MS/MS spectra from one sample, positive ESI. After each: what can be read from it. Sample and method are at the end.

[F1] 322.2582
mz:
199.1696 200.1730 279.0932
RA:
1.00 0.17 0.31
C16H36NO5+; most likely C16H32O5 as [M+NH4]+. No structure assigned. Some main peaks are unassigned, so the spectrum may be mixed. tR 4.2 min.

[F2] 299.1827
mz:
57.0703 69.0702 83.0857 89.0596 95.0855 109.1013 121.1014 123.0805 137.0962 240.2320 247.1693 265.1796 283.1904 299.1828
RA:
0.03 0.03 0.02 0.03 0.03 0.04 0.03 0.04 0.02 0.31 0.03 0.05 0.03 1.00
Ion formula C14H28NaO5+; adduct and structure open. This ion alone may not settle the call. tR 4.2 min.

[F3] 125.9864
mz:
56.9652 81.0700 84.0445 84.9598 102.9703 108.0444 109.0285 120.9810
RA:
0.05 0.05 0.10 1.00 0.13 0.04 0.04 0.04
Reads as calcium adduct ion (CaC3H4NO2+). Confidence 0.65. tR 4.2 min.

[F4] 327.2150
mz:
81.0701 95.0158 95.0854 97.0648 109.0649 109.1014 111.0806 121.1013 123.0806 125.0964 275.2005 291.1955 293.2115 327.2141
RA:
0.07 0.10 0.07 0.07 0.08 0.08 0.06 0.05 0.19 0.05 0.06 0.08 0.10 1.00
By mass alone: 125.0964 C8H13O+, 121.1013 C9H13+, 111.0806 C7H11O+, 109.1014 C8H13+, 109.0649 C7H9O+, 97.0648 C6H9O+, 95.0854 C7H11+, 81.0701 C6H9+. tR 4.3 min.

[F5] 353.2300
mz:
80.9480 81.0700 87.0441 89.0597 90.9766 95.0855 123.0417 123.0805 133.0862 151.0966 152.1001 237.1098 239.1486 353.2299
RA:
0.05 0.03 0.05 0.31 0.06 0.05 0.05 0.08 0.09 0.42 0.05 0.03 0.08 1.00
C18H34NaO5+; most likely C18H34O5 as [M+Na]+. No structure assigned. Confidence 0.79. tR 4.3 min.
Fragment ions: 353.2299 C18H34NaO5+ (precursor) | 237.1098 C11H18NaO4+ | 151.0966 C6H15O4+ | 123.0417 C5H8NaO2+ | 95.0855 C7H11+ | 87.0441 C4H7O2+ | 81.0700 C6H9+

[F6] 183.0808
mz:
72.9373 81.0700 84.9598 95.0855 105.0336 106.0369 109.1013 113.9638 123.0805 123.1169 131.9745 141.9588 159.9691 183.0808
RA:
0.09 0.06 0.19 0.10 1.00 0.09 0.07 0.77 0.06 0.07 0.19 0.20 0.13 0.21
C13H10O, seen as [M+H]+; assigned to Benzophenone, O=C(c1ccccc1)c1ccccc1. Some main peaks are unassigned, so the spectrum may be mixed. tR 4.3 min.

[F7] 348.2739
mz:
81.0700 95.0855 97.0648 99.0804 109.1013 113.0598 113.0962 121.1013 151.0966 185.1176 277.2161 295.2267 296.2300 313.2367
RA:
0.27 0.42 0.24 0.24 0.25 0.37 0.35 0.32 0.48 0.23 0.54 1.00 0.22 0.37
A weak lead: FA 18:1;O3, C18H34O5, [M+NH4]+. Confidence 0.54. tR 4.3 min.
Fragment ions: 313.2367 C18H33O4+ (H2O + NH3 lost) | 295.2267 C18H31O3+ (2 H2O + NH3 lost) | 277.2161 C18H29O2+ (H9NO3 lost) | 185.1176 C10H17O3+ | 151.0966 C6H15O4+ | 121.1013 C9H13+ | 113.0962 C7H13O+ | 113.0598 C6H9O2+ | 109.1013 C8H13+ | 99.0804 C6H11O+ | 97.0648 C6H9O+ | 95.0855 C7H11+ | 81.0700 C6H9+

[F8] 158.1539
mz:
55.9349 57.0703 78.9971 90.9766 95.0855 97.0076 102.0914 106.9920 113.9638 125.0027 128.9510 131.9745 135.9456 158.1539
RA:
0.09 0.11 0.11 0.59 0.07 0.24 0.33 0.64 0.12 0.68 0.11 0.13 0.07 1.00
Ion formula C9H20NO+; adduct and structure open. Some main peaks are unassigned, so the spectrum may be mixed. tR 4.3 min.

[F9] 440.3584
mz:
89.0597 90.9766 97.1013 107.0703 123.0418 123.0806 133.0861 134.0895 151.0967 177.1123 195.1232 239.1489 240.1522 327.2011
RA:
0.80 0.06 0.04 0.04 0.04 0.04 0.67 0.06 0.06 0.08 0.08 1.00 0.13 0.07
C22H50NO7+; most likely C22H46O7 as [M+NH4]+. No structure assigned. Confidence 0.93. tR 4.3 min.
Fragment ions: 239.1489 C10H23O6+ | 195.1232 C8H19O5+ | 177.1123 C8H17O4+ | 151.0967 C6H15O4+ | 133.0861 C6H13O3+ | 107.0703 C4H11O3+ | 97.1013 C7H13+ | 89.0597 C4H9O2+
Structure candidates for C22H46O7 [M+NH4]+, most likely first: OCCCCCCCCCCCCOCCOCCOCCOCCOCCO: 0.21 | CCCCCCCCCCC(O)COCCOCCOCCOCCOCCO: 0.05 | none of these: 0.74

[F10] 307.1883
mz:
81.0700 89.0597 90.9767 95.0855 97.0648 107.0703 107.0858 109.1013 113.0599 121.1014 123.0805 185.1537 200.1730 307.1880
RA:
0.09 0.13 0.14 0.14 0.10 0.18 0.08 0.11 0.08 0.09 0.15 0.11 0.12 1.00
Tentative composition C16H28NaO4+. This ion alone may not settle the call. Confidence 0.58. tR 4.4 min.
Fragment ions: 307.1880 C16H28NaO4+ (precursor) | 185.1537 C11H21O2+ | 121.1014 C9H13+ | 113.0599 C6H9O2+ | 109.1013 C8H13+ | 107.0858 C8H11+ | 107.0703 C4H11O3+ | 97.0648 C6H9O+ | 95.0855 C7H11+ | 81.0700 C6H9+

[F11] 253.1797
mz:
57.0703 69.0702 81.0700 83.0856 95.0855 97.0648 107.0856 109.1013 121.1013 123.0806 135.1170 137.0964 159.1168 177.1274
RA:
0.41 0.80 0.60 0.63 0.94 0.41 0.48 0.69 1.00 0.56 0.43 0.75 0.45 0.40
C15H25O3+; most likely C15H24O3 as [M+H]+. No structure assigned. Confidence 0.78. tR 4.4 min.
Fragment ions: 177.1274 C12H17O+ (C3H8O2 lost) | 159.1168 C12H15+ (C3H10O3 lost) | 137.0964 C9H13O+ | 135.1170 C10H15+ | 121.1013 C9H13+ | 109.1013 C8H13+ | 107.0856 C8H11+ | 97.0648 C6H9O+ | 95.0855 C7H11+ | 83.0856 C6H11+ | 81.0700 C6H9+ | 69.0702 C5H9+ | 57.0703 C4H9+

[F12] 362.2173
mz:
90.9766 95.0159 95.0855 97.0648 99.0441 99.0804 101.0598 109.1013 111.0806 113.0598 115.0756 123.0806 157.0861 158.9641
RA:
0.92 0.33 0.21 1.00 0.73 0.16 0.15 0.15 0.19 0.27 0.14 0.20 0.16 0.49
C17H32NO7+; most likely C17H28O7 as [M+NH4]+. No structure assigned. Confidence 0.74. tR 4.4 min.
Fragment ions: 157.0861 C8H13O3+ | 115.0756 C6H11O2+ | 113.0598 C6H9O2+ | 111.0806 C7H11O+ | 109.1013 C8H13+ | 101.0598 C5H9O2+ | 99.0804 C6H11O+ | 99.0441 C5H7O2+ | 97.0648 C6H9O+ | 95.0855 C7H11+

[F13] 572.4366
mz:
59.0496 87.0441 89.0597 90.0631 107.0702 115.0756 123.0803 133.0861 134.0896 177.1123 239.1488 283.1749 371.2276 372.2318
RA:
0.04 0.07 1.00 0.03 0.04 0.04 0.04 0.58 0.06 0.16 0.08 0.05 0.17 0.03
C28H62NO10+; most likely C28H58O10 as [M+NH4]+. No structure assigned. Confidence 0.95. tR 4.4 min.
Fragment ions: 371.2276 C16H35O9+ | 283.1749 C12H27O7+ | 239.1488 C10H23O6+ | 177.1123 C8H17O4+ | 133.0861 C6H13O3+ | 89.0597 C4H9O2+ | 87.0441 C4H7O2+
Structure candidates for C28H58O10 [M+NH4]+, most likely first: CCCCCCCCCCC(O)COCCOCCOCCOCCOCCOCCOCCOCCO: 0.19 | OCCCCCCCCCCCCOCCOCCOCCOCCOCCOCCOCCOCCO (in silico): 0.11 | none of these: 0.70

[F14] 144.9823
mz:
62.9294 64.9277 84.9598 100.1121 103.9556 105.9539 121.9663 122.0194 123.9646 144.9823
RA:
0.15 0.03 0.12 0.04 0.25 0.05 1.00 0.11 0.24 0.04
Reads as inorganic or metal-containing ion. Confidence 0.80. tR 4.4 min.

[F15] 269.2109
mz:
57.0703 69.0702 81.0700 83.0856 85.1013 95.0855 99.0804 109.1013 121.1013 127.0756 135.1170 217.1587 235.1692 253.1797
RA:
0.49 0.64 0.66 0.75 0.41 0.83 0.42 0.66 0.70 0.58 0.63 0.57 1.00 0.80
C16H29O3+; most likely C16H28O3 as [M+H]+. No structure assigned. Confidence 0.84. tR 4.4 min.
Fragment ions: 253.1797 C15H25O3+ (CH4 lost) | 235.1692 C15H23O2+ (CH6O lost) | 217.1587 C15H21O+ (CH8O2 lost) | 135.1170 C10H15+ | 127.0756 C7H11O2+ | 121.1013 C9H13+ | 109.1013 C8H13+ | 99.0804 C6H11O+ | 95.0855 C7H11+ | 85.1013 C6H13+ | 83.0856 C6H11+ | 81.0700 C6H9+ | 69.0702 C5H9+ | 57.0703 C4H9+

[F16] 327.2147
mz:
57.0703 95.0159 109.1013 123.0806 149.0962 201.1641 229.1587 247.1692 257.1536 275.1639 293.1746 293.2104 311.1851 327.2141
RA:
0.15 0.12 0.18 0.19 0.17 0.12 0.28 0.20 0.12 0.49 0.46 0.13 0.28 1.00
Ion formula C16H32NaO5+; adduct and structure open. This ion alone may not settle the call. tR 4.4 min.

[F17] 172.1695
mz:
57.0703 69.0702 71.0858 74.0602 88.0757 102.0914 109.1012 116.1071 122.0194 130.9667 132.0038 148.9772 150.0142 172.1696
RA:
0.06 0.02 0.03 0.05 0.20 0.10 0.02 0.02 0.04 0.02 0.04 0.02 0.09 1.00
Tentatively Decanamide, CCCCCCCCCC(N)=O (C10H21NO, [M+H]+). Confidence 0.70. tR 4.5 min.
Fragment ions: 172.1696 C10H22NO+ (precursor) | 116.1071 C6H14NO+ (C4H8 lost) | 109.1012 C8H13+ (C2H9NO lost) | 102.0914 C5H12NO+ (C5H10 lost) | 88.0757 C4H10NO+ (C6H12 lost) | 74.0602 C3H8NO+ (C7H14 lost) | 71.0858 C5H11+ | 69.0702 C5H9+ | 57.0703 C4H9+
Structure candidates for C10H21NO [M+H]+, most likely first: Decanamide, CCCCCCCCCC(N)=O: 0.70 | none of these: 0.30

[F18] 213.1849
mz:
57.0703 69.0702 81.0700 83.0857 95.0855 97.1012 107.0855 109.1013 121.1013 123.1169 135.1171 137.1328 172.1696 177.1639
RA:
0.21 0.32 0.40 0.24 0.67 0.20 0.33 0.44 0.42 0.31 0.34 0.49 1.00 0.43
C13H25O2+; most likely C13H24O2 as [M+H]+. No structure assigned. Confidence 0.98. tR 4.5 min.
Fragment ions: 177.1639 C13H21+ (2 H2O lost) | 137.1328 C10H17+ (C3H8O2 lost) | 135.1171 C10H15+ (C3H10O2 lost) | 123.1169 C9H15+ (C4H10O2 lost) | 109.1013 C8H13+ | 107.0855 C8H11+ | 97.1012 C7H13+ | 95.0855 C7H11+ | 83.0857 C6H11+ | 81.0700 C6H9+ | 69.0702 C5H9+ | 57.0703 C4H9+

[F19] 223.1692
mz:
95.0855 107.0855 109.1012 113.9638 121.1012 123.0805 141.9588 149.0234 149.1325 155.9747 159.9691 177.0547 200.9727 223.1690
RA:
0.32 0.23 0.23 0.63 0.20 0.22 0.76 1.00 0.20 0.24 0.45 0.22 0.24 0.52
C14H23O2+; most likely C14H22O2 as [M+H]+. No structure assigned. tR 4.5 min.

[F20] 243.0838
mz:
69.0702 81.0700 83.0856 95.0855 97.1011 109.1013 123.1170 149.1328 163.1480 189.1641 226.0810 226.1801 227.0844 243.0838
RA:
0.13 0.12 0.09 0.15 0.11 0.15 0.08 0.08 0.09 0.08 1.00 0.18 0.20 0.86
Formula candidates: C15H15OS+, score 0.73; C9H16NaO6+, score 0.11. Under C15H15OS+: peaks explained: 95.0855 C7H11+, 81.0700 C6H9+, 69.0702 C5H9+. tR 4.6 min.

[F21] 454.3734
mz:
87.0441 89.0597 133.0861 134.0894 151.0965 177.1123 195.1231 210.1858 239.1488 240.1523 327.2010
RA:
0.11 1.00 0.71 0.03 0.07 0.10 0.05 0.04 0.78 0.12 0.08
Tentatively CCCCCCCCCCCOCCOCCOCCOCCOCCOCCO or a related isomer (C23H48O7, [M+NH4]+). Confidence 0.52. tR 4.6 min.
Fragment ions: 239.1488 C10H23O6+ | 210.1858 C13H24NO+ | 195.1231 C8H19O5+ | 177.1123 C8H17O4+ | 151.0965 C6H15O4+ | 133.0861 C6H13O3+ | 89.0597 C4H9O2+ | 87.0441 C4H7O2+

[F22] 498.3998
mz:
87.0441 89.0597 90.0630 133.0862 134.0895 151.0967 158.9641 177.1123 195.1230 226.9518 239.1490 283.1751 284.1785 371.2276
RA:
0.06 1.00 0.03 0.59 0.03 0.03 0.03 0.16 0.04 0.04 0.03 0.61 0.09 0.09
Tentative composition C25H56NO8+. Confidence 0.67. tR 4.6 min.
Fragment ions: 283.1751 C12H27O7+ | 195.1230 C8H19O5+ | 177.1123 C8H17O4+ | 133.0862 C6H13O3+ | 89.0597 C4H9O2+ | 87.0441 C4H7O2+
Structure candidates for C25H52O8 [M+NH4]+, most likely first: OCCCCCCCCCCCCCOCCOCCOCCOCCOCCOCCO (in silico): 0.09 | CCCCCCCCCCCC(O)COCCOCCOCCOCCOCCOCCO (in silico): 0.03 | none of these: 0.88

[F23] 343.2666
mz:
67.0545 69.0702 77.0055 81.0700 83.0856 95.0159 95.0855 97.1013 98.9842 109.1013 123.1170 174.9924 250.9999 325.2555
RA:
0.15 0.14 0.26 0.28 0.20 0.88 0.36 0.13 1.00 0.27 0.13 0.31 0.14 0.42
Precursor loses H2O to 325.2555. By mass alone: 123.1170 C9H15+, 109.1013 C8H13+, 97.1013 C7H13+, 95.0855 C7H11+, 83.0856 C6H11+, 81.0700 C6H9+, 69.0702 C5H9+, 67.0545 C5H7+. tR 4.6 min.

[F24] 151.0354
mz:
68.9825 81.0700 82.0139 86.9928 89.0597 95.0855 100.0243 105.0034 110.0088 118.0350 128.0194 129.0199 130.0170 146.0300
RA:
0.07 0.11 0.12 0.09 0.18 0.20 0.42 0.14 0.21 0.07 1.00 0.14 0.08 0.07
Reads as magnesium adduct ion (MgC5H7N2O2+). Confidence 0.79. tR 4.7 min.

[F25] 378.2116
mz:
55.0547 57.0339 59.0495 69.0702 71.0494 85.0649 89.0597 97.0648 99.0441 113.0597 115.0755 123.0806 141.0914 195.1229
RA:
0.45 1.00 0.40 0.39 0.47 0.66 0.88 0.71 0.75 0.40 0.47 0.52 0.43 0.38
C17H32NO8+; most likely C17H28O8 as [M+NH4]+. No structure assigned. Confidence 0.78. tR 4.8 min.
Fragment ions: 195.1229 C8H19O5+ | 141.0914 C8H13O2+ | 115.0755 C6H11O2+ | 113.0597 C6H9O2+ | 99.0441 C5H7O2+ | 97.0648 C6H9O+ | 89.0597 C4H9O2+ | 85.0649 C5H9O+ | 71.0494 C4H7O+ | 69.0702 C5H9+ | 59.0495 C3H7O+ | 57.0339 C3H5O+ | 55.0547 C4H7+
Structure candidates for C17H28O8 [M+NH4]+, most likely first: C(OCC(COCC1CO1)(COCC1CO1)COCC1CO1)C1CO1: 0.37 | none of these: 0.63

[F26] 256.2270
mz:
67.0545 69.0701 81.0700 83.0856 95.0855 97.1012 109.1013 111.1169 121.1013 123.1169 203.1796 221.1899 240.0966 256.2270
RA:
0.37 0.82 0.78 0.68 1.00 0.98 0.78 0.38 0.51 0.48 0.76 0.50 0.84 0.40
C15H30NO2+; most likely C15H26O2 as [M+NH4]+. No structure assigned. Confidence 0.89. tR 4.8 min.
Fragment ions: 256.2270 C15H30NO2+ (precursor) | 221.1899 C15H25O+ (H2O + NH3 lost) | 203.1796 C15H23+ (2 H2O + NH3 lost) | 123.1169 C9H15+ | 121.1013 C9H13+ | 111.1169 C8H15+ | 109.1013 C8H13+ | 97.1012 C7H13+ | 95.0855 C7H11+ | 83.0856 C6H11+ | 81.0700 C6H9+ | 69.0701 C5H9+ | 67.0545 C5H7+

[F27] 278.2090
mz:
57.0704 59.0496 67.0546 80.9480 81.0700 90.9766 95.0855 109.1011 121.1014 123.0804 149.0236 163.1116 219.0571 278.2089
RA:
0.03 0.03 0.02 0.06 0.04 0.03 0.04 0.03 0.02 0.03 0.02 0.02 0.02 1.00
Ion formula C15H29NNaO2+; adduct and structure open. This ion alone may not settle the call. Confidence 0.98. tR 4.8 min.
Fragment ions: 278.2089 C15H29NNaO2+ (precursor) | 121.1014 C9H13+ | 109.1011 C8H13+ | 95.0855 C7H11+ | 81.0700 C6H9+ | 67.0546 C5H7+ | 59.0496 C3H7O+ | 57.0704 C4H9+

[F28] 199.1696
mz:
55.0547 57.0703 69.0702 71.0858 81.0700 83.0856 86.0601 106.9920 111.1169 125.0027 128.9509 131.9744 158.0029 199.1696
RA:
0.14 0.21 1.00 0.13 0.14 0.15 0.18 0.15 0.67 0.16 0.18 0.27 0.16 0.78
C12H23O2+; most likely C12H22O2 as [M+H]+. No structure assigned. Confidence 0.81. tR 4.8 min.
Fragment ions: 199.1696 C12H23O2+ (precursor) | 111.1169 C8H15+ (C4H8O2 lost) | 83.0856 C6H11+ | 81.0700 C6H9+ | 71.0858 C5H11+ | 69.0702 C5H9+ | 57.0703 C4H9+ | 55.0547 C4H7+

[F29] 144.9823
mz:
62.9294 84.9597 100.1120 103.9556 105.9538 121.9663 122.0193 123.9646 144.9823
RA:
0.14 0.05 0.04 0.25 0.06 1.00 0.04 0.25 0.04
Reads as inorganic or metal-containing ion. Confidence 0.80. tR 4.9 min.

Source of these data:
Sample: blank or medium control
